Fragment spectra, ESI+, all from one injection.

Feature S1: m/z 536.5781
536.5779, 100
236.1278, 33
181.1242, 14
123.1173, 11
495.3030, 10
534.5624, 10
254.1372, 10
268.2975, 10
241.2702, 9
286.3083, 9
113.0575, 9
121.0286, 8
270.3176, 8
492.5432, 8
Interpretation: Best ion formula, uncertain: C36H74NO+. A better scan would help confirm this. RT = 9.8 min

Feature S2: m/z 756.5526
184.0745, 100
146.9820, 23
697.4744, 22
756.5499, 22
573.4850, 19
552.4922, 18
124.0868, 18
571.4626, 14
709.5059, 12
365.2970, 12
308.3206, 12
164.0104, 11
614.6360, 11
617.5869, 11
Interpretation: Fragment formulas: 617.5869 C41H77O3+, 573.4850 C37H65O4+, 184.0745 C12H10NO+, 164.0104 C4H7NO4P+. Probably PC 34:3, C42H78NO8P, as [M+H]+. (p = 0.74). RT = 13.2 min

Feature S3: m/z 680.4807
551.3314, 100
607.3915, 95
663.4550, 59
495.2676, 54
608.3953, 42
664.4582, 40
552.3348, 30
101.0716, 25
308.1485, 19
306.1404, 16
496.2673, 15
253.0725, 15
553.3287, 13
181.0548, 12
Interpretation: Mass differences fit NH3 to 663.4550. [M+NH4]+ of C42H63O4P; a weak lead is Tris(2,4-di-tert-butylphenyl)phosphate, CC(C)(C)c1ccc(OP(=O)(Oc2ccc(C(C)(C)C)cc2C(C)(C)C)Oc2ccc(C(C)(C)C)cc2C(C)(C)C)c(C(C)(C)C)c1 or something close to it. (p = 0.57). RT = 10.5 min.
Ranked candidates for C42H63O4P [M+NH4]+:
Tris(2,4-di-tert-butylphenyl)phosphate, CC(C)(C)c1ccc(OP(=O)(Oc2ccc(C(C)(C)C)cc2C(C)(C)C)Oc2ccc(C(C)(C)C)cc2C(C)(C)C)c(C(C)(C)C)c1, p=0.43
none of these, p=0.57

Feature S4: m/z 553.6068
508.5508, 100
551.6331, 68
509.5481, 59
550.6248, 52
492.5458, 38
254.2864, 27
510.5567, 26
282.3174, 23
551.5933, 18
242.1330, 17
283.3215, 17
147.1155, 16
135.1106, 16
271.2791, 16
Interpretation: Mass differences fit C2H7N to 508.5508. RT = 13.0 min

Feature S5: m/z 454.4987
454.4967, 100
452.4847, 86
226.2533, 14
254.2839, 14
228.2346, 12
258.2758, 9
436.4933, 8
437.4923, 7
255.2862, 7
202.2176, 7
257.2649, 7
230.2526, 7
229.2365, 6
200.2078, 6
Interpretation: Best ion formula, uncertain: C30H64NO+. RT = 11.5 min

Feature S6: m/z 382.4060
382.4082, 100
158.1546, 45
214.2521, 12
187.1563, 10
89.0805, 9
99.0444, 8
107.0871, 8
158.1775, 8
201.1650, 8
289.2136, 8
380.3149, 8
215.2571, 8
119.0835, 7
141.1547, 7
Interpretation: Low-mass fragments fit 158.1546 C9H20NO+, 99.0444 C5H7O2+. RT = 11.2 min

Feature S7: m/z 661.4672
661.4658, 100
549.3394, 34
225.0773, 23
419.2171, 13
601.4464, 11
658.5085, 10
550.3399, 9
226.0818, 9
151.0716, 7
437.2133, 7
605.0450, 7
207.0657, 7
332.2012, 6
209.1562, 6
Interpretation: Mass differences fit C2H4O2 to 601.4464. Best ion formula, uncertain: C37H66NaO8+. Another ion of the same compound would help confirm this. RT = 11.6 min

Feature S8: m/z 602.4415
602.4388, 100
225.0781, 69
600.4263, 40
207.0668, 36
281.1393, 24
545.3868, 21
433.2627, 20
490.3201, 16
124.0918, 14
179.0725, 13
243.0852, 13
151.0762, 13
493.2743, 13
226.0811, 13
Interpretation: Best ion formula, uncertain: C36H60NO6+. RT = 10.6 min

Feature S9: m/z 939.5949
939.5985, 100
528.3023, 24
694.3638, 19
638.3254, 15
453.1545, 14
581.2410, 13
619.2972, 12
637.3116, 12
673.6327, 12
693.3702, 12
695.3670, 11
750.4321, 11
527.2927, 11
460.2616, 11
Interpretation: Best ion formula, uncertain: C56H84NaO10+. The call may need more than this one scan. RT = 10.3 min

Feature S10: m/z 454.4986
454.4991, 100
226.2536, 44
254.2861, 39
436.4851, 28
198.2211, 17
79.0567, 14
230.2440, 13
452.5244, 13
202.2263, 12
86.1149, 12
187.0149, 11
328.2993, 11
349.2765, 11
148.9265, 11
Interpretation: Best ion formula, uncertain: C30H64NO+. RT = 12.5 min

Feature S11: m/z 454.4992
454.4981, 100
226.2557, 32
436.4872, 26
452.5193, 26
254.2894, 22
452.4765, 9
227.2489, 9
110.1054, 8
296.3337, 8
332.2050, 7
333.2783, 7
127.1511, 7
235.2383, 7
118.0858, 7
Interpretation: Mass differences fit H2O to 436.4872. Best ion formula, uncertain: C30H64NO+. A better scan would help confirm this. RT = 12.6 min

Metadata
Acquired on: maXis
Sample: run type: blank
Title: WinCF pH Experiments
Accession: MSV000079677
